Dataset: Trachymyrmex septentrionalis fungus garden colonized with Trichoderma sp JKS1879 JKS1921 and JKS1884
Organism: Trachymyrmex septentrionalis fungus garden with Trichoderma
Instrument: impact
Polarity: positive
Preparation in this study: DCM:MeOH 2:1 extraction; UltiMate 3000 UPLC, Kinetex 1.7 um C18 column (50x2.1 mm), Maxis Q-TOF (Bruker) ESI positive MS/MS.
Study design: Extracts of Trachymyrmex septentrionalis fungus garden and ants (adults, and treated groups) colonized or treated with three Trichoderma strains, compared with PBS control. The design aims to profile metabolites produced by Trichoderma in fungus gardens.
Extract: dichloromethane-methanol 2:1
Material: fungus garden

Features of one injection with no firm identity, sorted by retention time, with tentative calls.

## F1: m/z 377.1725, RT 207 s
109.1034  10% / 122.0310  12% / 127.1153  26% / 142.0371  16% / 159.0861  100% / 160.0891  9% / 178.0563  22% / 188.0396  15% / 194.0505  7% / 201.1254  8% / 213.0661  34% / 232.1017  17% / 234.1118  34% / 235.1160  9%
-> Likely formula C16H28N2O6S ([M+H]+, ion C16H29N2O6S+). Class: Carboxylic acids and derivatives. This scan alone may not settle the call. Estimated probability 0.90.
Candidates for C16H28N2O6S [M+H]+, with the chance of each: 0.15 CCCCCC(=O)CCSCC(NC(=O)CCC(N)C(=O)O)C(=O)O (in silico) | 0.85 other
Annotated peaks: 142.0371 = C5H6N2O3+• | 178.0563 = C9H10N2S+• | 188.0396 = C7H10NO3S+ | 194.0505 = C6H12NO4S+ | 201.1254 = C9H17N2O3+ | 232.1017 = C10H18NO3S+

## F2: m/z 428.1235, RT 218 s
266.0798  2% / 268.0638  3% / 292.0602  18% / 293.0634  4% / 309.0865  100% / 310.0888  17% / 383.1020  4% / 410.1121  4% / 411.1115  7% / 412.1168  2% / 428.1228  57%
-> Ion formula probably C24H18N3O5+. Estimated probability 0.65.
Annotated peaks: 292.0602 = C17H10NO4+ | 309.0865 = C17H13N2O4+ | 428.1228 = C24H18N3O5+ precursor

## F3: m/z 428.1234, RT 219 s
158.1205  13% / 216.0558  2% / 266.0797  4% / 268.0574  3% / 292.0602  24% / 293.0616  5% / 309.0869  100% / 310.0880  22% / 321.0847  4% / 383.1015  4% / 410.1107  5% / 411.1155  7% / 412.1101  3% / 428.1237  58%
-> Ion formula probably C24H18N3O5+. Estimated probability 0.65.
Annotated peaks: 292.0602 = C17H10NO4+ | 309.0869 = C17H13N2O4+ | 428.1237 = C24H18N3O5+ precursor

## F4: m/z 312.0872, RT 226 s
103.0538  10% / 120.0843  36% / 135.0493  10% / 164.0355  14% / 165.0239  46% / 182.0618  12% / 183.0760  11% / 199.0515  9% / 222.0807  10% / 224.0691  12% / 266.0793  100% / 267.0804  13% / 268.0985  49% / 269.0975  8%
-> The ion is C17H14NO5+. This scan alone may not settle the call.

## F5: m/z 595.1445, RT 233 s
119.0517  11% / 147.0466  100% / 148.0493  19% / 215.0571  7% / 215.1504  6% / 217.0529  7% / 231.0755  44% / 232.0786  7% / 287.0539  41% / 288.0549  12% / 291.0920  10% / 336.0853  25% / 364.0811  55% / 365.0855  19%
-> The ion is C30H27O13+. This scan alone may not settle the call. Much of the strong signal is not assigned to this ion.

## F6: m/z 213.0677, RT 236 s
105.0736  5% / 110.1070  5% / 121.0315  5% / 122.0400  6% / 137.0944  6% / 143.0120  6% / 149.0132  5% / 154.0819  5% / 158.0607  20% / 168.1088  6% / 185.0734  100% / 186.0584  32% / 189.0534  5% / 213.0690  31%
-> Neutral losses: HCN to 186.0584, CO to 185.0734.

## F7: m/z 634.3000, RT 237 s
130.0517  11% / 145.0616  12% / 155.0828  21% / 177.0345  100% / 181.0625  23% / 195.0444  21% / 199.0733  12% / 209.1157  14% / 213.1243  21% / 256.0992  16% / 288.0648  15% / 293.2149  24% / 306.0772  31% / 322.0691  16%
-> Ion formula probably C28H48N3O11S+. Estimated probability 0.81.
Annotated peaks: 130.0517 = C5H8NO3+ | 145.0616 = C5H9N2O3+ | 155.0828 = C7H11N2O2+ | 181.0625 = C8H9N2O3+ | 199.0733 = C8H11N2O4+ | 209.1157 = C7H17N2O5+ | 213.1243 = C10H17N2O3+

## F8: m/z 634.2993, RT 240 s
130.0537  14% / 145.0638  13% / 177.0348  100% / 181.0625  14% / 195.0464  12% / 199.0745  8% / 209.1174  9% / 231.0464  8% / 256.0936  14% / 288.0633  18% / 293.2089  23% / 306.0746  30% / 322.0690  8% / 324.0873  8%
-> Ion formula probably C28H48N3O11S+. Estimated probability 0.81.
Annotated peaks: 130.0537 = C8H6N2+• | 145.0638 = C8H7N3+• | 181.0625 = C8H9N2O3+ | 195.0464 = C13H7O2+ | 199.0745 = C5H15N2O4S+ | 209.1174 = C12H17O3+ | 288.0633 = C13H10N3O5+ | 293.2089 = C13H29N2O5+ | 306.0746 = C13H12N3O6+

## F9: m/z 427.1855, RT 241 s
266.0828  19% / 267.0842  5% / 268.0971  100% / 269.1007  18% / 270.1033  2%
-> Ion formula probably C23H27N2O6+. Estimated probability 0.68.
Annotated peaks: 266.0828 = C16H12NO3+ | 268.0971 = C16H14NO3+

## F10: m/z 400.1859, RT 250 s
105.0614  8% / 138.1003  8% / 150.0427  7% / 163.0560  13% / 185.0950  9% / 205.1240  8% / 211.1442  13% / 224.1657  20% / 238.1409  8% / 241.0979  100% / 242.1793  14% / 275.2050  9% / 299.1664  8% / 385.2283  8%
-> Ion formula probably C21H26N3O5+. Estimated probability 0.60.
Annotated peaks: 163.0560 = C13H7+ | 205.1240 = C13H17O2+ | 211.1442 = C11H19N2O2+ | 224.1657 = C13H22NO2+ | 241.0979 = C14H13N2O2+ | 242.1793 = C16H22N2+• | 299.1664 = C19H23O3+

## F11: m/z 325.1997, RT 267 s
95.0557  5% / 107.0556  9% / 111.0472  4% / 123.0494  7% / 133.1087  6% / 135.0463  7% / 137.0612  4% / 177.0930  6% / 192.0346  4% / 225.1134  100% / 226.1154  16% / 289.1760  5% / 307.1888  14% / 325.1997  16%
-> Ion formula probably C16H30NaO5+. This scan alone may not settle the call. Much of the strong signal is not assigned to this ion.

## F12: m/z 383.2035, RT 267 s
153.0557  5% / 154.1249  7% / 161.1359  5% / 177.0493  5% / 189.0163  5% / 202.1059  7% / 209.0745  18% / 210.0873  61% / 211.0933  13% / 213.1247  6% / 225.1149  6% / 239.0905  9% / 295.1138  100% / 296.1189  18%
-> Ion formula probably C18H32NaO7+. This spectrum alone may not be enough to confirm it.

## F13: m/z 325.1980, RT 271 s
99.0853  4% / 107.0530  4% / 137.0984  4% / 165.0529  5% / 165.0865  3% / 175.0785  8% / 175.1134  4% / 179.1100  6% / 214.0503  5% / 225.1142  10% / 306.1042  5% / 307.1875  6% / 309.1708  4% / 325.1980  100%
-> Ion formula probably C16H30NaO5+. This scan alone may not settle the call.

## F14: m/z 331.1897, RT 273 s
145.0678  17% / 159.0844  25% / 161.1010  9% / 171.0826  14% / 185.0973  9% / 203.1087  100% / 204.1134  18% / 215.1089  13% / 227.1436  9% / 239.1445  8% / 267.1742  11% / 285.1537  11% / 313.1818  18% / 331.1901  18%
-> [M+H]+ of C20H26O4; probably 15-Hydroxy-7-oxodehydroabietic acid, CC(C)(O)c1ccc2c(c1)C(=O)CC1C(C)(C(=O)O)CCCC21C or a near isomer. Class: Prenol lipids. Estimated probability 0.72.
Candidates for C20H26O4 [M+H]+, with the chance of each: 0.32 15-Hydroxy-7-oxodehydroabietic acid, CC(C)(O)c1ccc2c(c1)C(=O)CC1C(C)(C(=O)O)CCCC21C | 0.68 other
Annotated peaks: 171.0826 = C12H11O+ | 185.0973 = C13H13O+ | 203.1087 = C13H15O2+ | 215.1089 = C14H15O2+ | 227.1436 = C16H19O+ | 239.1445 = C17H19O+ loss of C3H8O3 | 267.1742 = C19H23O+ loss of CH2O2 + H2O | 313.1818 = C20H25O3+ loss of H2O | 331.1901 = C20H27O4+ precursor

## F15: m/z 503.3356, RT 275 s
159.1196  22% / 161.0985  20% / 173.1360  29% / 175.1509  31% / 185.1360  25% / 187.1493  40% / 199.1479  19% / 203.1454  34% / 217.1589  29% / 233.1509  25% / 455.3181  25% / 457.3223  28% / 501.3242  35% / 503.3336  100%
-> No confident match or formula.

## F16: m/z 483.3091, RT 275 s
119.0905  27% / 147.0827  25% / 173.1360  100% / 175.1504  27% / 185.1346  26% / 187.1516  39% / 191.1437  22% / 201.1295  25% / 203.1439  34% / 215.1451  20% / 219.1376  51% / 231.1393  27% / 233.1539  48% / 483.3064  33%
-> The ion is C30H43O5+. Estimated probability 0.96.
Annotated peaks: 175.1504 = C13H19+ | 185.1346 = C14H17+ | 191.1437 = C13H19O+ | 201.1295 = C14H17O+ | 203.1439 = C14H19O+ | 215.1451 = C15H19O+ | 219.1376 = C14H19O2+ | 231.1393 = C15H19O2+ | 233.1539 = C15H21O2+

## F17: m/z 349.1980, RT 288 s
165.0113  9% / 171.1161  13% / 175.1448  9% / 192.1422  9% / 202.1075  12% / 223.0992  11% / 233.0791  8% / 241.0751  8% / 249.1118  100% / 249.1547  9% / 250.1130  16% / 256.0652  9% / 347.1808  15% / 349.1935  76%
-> No annotation.

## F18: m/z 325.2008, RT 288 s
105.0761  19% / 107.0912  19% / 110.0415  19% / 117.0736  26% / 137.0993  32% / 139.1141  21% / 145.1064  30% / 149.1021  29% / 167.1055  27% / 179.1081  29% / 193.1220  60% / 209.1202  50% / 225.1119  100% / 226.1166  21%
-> Ion formula probably C18H29O5+. Much of the strong signal is not assigned to this ion.

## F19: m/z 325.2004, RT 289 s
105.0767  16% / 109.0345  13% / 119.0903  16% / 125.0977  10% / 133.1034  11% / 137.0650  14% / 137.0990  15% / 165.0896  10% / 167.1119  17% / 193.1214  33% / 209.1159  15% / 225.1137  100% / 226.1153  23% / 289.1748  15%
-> Likely formula C18H28O5 ([M+H]+, ion C18H29O5+).

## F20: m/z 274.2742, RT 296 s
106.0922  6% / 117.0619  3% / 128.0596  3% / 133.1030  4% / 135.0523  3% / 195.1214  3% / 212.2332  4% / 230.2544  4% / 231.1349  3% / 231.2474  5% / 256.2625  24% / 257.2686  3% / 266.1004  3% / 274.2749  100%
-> The ion is C16H36NO2+.

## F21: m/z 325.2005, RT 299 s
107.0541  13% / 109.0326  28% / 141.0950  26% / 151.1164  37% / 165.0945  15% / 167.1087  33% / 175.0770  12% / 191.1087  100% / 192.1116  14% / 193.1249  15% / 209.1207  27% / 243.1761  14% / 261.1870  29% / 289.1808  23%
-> Ion formula probably C18H29O5+. This scan alone may not settle the call. Estimated probability 0.73.
Candidates for C18H28O5 [M+H]+, with the chance of each: 0.26 CC(C)(C)c1ccc2c(c1)OCCOCCOCCOCCO2 | 0.74 other
Annotated peaks: 167.1087 = C10H15O2+ | 175.0770 = C11H11O2+ | 191.1087 = C12H15O2+ | 193.1249 = C12H17O2+ | 243.1761 = C17H23O+ loss of CH6O4 | 261.1870 = C17H25O2+ loss of CH2O2 + H2O | 289.1808 = C18H25O3+ loss of 2 H2O

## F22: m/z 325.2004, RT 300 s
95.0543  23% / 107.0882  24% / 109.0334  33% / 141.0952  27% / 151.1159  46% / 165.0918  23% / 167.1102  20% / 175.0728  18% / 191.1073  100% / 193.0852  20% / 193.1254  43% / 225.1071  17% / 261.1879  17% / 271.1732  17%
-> Ion formula probably C18H29O5+. This scan alone may not settle the call. Much of the strong signal is not assigned to this ion.

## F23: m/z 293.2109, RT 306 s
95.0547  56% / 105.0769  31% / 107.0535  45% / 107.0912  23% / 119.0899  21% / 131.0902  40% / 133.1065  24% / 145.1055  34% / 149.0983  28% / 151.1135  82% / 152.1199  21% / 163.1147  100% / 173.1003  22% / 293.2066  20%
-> The ion is C18H29O3+. Much of the strong signal is not assigned to this ion.

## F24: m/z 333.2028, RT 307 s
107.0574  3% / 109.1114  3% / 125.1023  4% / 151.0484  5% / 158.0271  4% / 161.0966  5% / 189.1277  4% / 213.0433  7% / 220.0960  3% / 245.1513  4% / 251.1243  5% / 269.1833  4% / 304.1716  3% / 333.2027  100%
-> Ion formula probably C18H30NaO4+.

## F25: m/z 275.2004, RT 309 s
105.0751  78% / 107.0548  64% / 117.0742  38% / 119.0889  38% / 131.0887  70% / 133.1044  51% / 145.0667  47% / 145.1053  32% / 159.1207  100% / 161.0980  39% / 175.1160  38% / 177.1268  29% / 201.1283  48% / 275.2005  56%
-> Ion formula probably C18H27O2+. Another ion of the same compound would help confirm this. Much of the strong signal is not assigned to this ion.

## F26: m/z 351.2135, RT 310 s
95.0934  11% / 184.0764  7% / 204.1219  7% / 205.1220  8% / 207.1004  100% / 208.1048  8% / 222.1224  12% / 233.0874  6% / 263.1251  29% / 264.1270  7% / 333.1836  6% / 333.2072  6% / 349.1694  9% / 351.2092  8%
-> Tentatively the lipid FA 18:2;O3 (C18H32O5, [M+Na]+). This scan alone may not settle the call. Estimated probability 0.66.
Annotated peaks: 205.1220 = C11H18NaO2+ | 207.1004 = C10H16NaO3+ | 263.1251 = C13H20NaO4+ loss of C5H12O | 333.2072 = C18H30NaO4+ loss of H2O

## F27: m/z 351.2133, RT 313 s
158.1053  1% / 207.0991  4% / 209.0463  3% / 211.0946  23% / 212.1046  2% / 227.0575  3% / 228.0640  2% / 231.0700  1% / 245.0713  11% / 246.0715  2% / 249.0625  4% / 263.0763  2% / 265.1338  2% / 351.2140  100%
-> Tentatively the lipid FA 18:2;O3 (C18H32O5, [M+Na]+). This scan alone may not settle the call. Estimated probability 0.66.
Annotated peaks: 207.0991 = C10H16NaO3+ | 211.0946 = C9H16NaO4+ | 351.2140 = C18H32NaO5+ precursor

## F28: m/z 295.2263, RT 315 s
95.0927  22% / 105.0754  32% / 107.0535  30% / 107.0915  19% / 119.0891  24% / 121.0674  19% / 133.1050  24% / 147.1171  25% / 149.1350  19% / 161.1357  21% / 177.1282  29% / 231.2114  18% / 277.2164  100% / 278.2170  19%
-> The ion is C18H31O3+. Much of the strong signal is not assigned to this ion.

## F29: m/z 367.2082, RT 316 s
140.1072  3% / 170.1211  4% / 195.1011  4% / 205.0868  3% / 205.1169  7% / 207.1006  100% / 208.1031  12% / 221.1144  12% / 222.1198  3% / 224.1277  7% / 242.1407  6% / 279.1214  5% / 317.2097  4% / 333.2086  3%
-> Tentatively the lipid FA 18:2;O4 (C18H32O6, [M+Na]+). This scan alone may not settle the call. Estimated probability 0.50.
Annotated peaks: 207.1006 = C10H16NaO3+ | 221.1144 = C11H18NaO3+ | 279.1214 = C13H20NaO5+ loss of C5H12O
